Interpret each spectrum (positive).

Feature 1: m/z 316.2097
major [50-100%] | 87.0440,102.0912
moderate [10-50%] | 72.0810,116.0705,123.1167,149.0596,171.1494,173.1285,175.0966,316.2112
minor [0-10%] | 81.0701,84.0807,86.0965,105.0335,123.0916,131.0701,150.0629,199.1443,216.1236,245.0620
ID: Likely formula C16H29NO5 ([M+H]+, ion C16H30NO5+). RT 2.0 min.
Peaks: 72.0810: C4H10N+; 81.0701: C6H9+; 84.0807: C5H10N+; 86.0965: C5H12N+; 87.0440: C4H7O2+; 102.0912: C5H12NO+; 105.0335: C7H5O+; 116.0705: C5H10NO2+; 123.1167: C9H15+; 131.0701: C6H11O3+; 149.0596: C9H9O2+; 175.0966: C8H15O4+; 216.1236: C10H18NO4+; 316.2112: C16H30NO5+ (precursor)
Candidates for C16H29NO5 [M+H]+, with the chance of each: 22% COC(=O)CCC(=O)OCCN1C(C)(C)CC(O)CC1(C)C; 9% CC1(C)CC(OC(=O)CCCC(=O)O)CC(C)(C)N1CCO (in silico); 6% C=C(CC(=O)OC)OOCCN1C(C)(C)CC(O)CC1(C)C; 63% not listed

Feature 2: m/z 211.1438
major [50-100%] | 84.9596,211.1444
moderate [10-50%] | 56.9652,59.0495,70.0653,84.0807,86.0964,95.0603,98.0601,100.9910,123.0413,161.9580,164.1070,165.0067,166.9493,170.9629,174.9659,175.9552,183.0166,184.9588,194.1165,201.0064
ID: Ion formula C11H19N2O2+; adduct and structure open. RT 2.0 min.

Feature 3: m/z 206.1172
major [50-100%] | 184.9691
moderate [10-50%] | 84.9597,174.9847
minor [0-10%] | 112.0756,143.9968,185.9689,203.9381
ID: Ion formula probably C12H16NO2+. Another ion of the same compound would help confirm this. Some main peaks are unassigned, so the spectrum may be mixed. RT 2.0 min.

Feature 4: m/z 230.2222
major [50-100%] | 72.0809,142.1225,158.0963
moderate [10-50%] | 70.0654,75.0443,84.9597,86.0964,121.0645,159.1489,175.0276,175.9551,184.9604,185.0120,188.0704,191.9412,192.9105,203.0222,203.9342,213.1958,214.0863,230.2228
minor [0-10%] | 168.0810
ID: Likely formula C12H27N3O ([M+H]+, ion C12H28N3O+). RT 2.0 min.

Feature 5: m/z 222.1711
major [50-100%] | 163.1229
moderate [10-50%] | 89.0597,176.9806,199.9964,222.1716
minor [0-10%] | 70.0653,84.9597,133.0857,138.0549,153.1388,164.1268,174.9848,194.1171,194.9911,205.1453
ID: Ion formula probably C11H20N5+. RT 2.0 min.
Peaks: 163.1229: C10H15N2+ (loss of CH5N3); 205.1453: C11H17N4+ (loss of NH3); 222.1716: C11H20N5+ (precursor)

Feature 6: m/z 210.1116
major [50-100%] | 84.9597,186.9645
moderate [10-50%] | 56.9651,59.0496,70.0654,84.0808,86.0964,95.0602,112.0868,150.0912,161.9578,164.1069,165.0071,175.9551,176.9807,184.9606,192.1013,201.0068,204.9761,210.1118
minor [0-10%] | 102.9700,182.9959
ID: Ion formula C11H16NO3+; adduct and structure open. A better scan would help confirm this. Some main peaks are unassigned, so the spectrum may be mixed. RT 2.0 min.

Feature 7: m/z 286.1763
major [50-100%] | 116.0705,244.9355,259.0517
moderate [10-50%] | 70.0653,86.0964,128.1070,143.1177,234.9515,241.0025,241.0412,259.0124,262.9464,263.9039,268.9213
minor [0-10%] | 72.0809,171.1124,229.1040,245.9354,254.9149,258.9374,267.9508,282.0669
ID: Likely formula C13H23N3O4 ([M+H]+, ion C13H24N3O4+). Some main peaks are unassigned, so the spectrum may be mixed. RT 2.0 min.

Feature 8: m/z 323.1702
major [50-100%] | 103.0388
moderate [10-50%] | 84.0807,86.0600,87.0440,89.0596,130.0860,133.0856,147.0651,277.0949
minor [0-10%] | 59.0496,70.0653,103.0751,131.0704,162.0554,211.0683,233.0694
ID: By mass alone: 147.0651 C6H11O4+, 131.0704 C6H11O3+, 130.0860 C6H12NO2+, 103.0751 C5H11O2+, 103.0388 C4H7O3+, 89.0596 C4H9O2+, 87.0440 C4H7O2+, 86.0600 C4H8NO+, 84.0807 C5H10N+, 59.0496 C3H7O+. No confident formula. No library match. RT 2.0 min.

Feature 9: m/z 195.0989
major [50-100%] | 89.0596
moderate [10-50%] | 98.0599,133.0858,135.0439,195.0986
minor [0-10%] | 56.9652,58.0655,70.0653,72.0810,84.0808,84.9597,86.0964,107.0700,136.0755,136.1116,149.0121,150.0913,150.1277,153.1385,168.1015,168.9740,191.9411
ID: By mass alone: 136.0755 C8H10NO+, 107.0700 C4H11O3+, 89.0596 C4H9O2+, 86.0964 C5H12N+, 84.0808 C5H10N+, 72.0810 C4H10N+, 70.0653 C4H8N+, 58.0655 C3H8N+. No confident formula. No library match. RT 2.0 min.

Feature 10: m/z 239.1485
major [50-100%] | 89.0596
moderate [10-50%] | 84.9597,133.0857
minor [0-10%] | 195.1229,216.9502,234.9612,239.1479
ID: [M+H]+ of C10H22O6, probably pentaethylene glycol, OCCOCCOCCOCCOCCO. Class: Organooxygen compounds. RT 2.0 min.
Peaks: 89.0596: C4H9O2+; 195.1229: C8H19O5+ (loss of C2H4O); 239.1479: C10H23O6+ (precursor)
Candidates for C10H22O6 [M+H]+, with the chance of each: 87% pentaethylene glycol, OCCOCCOCCOCCOCCO; 13% not listed

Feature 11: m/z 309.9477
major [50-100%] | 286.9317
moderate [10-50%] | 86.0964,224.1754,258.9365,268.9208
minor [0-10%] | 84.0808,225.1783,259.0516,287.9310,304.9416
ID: Reads as inorganic or metal-containing ion. RT 2.0 min.

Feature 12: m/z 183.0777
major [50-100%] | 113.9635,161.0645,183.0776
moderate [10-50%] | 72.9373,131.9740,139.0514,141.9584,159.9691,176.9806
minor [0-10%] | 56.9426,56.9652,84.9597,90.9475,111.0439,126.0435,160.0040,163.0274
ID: Ion formula probably C6H16O4P+. This spectrum alone may not be enough to confirm it. Some main peaks are unassigned, so the spectrum may be mixed. RT 2.0 min.

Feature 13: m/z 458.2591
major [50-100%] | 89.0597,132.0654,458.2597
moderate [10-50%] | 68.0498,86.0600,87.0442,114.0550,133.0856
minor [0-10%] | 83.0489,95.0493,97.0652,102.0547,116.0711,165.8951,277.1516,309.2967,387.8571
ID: Likely formula C19H39NO11 ([M+H]+, ion C19H40NO11+). Class: Carboxylic acids and derivatives. RT 2.0 min.
Peaks: 68.0498: C4H6N+; 83.0489: C5H7O+; 86.0600: C4H8NO+; 87.0442: C4H7O2+; 89.0597: C4H9O2+; 95.0493: C6H7O+; 97.0652: C6H9O+; 102.0547: C4H8NO2+; 114.0550: C5H8NO2+; 116.0711: C5H10NO2+; 132.0654: C5H10NO3+; 458.2597: C19H40NO11+ (precursor)

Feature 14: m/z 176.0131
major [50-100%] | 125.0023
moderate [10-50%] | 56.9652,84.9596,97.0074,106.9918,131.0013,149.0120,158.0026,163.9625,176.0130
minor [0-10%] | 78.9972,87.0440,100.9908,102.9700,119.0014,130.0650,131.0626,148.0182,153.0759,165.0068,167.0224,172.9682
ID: Reads as calcium adduct ion (CaC6H6N3O+). RT 2.1 min.

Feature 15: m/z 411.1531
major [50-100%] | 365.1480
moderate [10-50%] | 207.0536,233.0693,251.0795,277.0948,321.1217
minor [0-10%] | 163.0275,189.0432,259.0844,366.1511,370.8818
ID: Neutral losses: CH2O2 to 365.1480. Formula candidates: C18H29NaO7P+, score 0.56. If right, neutral C18H29O7P, [M+Na]+. If C18H29NaO7P+: assigned ions: 365.1480 C17H27NaO5P+, 321.1217 C15H23NaO4P+, 277.0948 C13H19NaO3P+, 251.0795 C11H17NaO3P+. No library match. RT 2.1 min.

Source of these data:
Organism: Homo sapiens
Instrument: Q Exactive
Study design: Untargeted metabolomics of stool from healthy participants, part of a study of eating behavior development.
Method: C18 RP-UHPLC, Q Exactive, positive mode
Clinical group: healthy
Material: stool
Extract: ethanol-water (9:1)
Title: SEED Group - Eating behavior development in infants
Tags: Metabolomics
